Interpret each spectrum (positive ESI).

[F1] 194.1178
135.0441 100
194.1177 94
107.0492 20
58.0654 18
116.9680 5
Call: Tentatively (4-carboxyphenyl)methyl-trimethylazanium, C[N+](C)(C)Cc1ccc(C(=O)O)cc1 (C11H16NO2, [M]+). RT = 7.1 min CE 40.
Assigned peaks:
- m/z 58.0654 C3H8N+
- m/z 107.0492 C7H7O+ (C4H9NO lost)
- m/z 135.0441 C8H7O2+ (C3H9N lost)
- m/z 194.1177 C11H16NO2+ (precursor)
Structure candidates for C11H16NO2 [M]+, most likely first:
- (4-carboxyphenyl)methyl-trimethylazanium, C[N+](C)(C)Cc1ccc(C(=O)O)cc1, p=0.58
- (3-carboxyphenyl)methyl-trimethylazanium, C[N+](C)(C)Cc1cccc(C(=O)O)c1, p=0.06
- something else, p=0.36

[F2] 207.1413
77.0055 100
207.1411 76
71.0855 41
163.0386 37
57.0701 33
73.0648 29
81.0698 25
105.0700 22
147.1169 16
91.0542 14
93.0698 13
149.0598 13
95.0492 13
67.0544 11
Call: Ion formula probably C10H23O2S+. This spectrum alone may not be enough to confirm it. The spectrum may be mixed. RT = 7.2 min CE 40.
Assigned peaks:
- m/z 57.0701 C4H9+
- m/z 67.0544 C5H7+
- m/z 71.0855 C5H11+
- m/z 73.0648 C4H9O+
- m/z 77.0055 C2H5OS+
- m/z 81.0698 C6H9+
- m/z 93.0698 C7H9+
- m/z 207.1411 C10H23O2S+ (precursor)
Structure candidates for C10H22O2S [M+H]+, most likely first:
- 2-octylsulfinylethanol, CCCCCCCC[S+]([O-])CCO, p=0.12
- something else, p=0.88

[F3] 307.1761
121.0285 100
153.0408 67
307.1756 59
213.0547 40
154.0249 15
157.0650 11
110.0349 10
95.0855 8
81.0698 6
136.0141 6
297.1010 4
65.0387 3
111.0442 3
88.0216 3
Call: Fragments with one fitting formula: 95.0855 C7H11+, 81.0698 C6H9+. Formula: undetermined. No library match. The spectrum may be mixed. RT = 7.1 min CE 40.

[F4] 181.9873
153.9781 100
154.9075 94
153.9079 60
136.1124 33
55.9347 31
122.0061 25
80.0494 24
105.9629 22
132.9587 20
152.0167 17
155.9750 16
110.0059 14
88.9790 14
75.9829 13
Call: Reads as inorganic or metal-containing ion. RT = 7.1 min CE 40.

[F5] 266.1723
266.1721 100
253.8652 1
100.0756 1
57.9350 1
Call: Ion formula C13H25NNaO3+; adduct and structure open. This ion alone may not settle the call. RT = 7.2 min CE 40.

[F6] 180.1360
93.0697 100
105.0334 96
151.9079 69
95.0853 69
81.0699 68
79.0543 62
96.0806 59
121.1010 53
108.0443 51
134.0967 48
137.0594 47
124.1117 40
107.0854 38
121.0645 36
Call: Ion formula C9H19NNaO+; adduct and structure open. This ion alone may not settle the call. RT = 7.2 min CE 40.

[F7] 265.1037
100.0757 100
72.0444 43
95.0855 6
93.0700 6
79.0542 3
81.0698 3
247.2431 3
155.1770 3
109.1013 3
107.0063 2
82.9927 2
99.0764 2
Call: Candidate ion formulas, none certain: C10H21N2O2S2+, score 0.53; C9H17N2O7+, score 0.15. If right, neutral C10H20N2O2S2, [M+H]+. Assuming C10H21N2O2S2+: assigned ions: 100.0757 C5H10NO+, 95.0855 C7H11+, 93.0700 C7H9+, 72.0444 C3H6NO+. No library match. RT = 7.2 min CE 40.

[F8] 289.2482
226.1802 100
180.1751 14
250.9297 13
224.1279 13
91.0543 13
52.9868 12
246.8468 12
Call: Ion formula probably C15H33N2O3+. RT = 7.2 min CE 40.
Assigned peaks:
- m/z 91.0543 C7H7+
- m/z 180.1751 C12H22N+
- m/z 226.1802 C13H24NO2+ (C2H9NO lost)

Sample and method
Organism or sample type: Homo sapiens
Mass spectrometer: Thermo Q Exactive HF-X Orbitrap
Material: monocytes (cultured cells)
Method: reversed phase C18, positive mode
Treatment: beta-glucan
Run details: chromatography: Reversed phase; ACQUITY UPLC BEH C18 (100 x 2.1mm,1.7um); sample source: Cultured cells
Study: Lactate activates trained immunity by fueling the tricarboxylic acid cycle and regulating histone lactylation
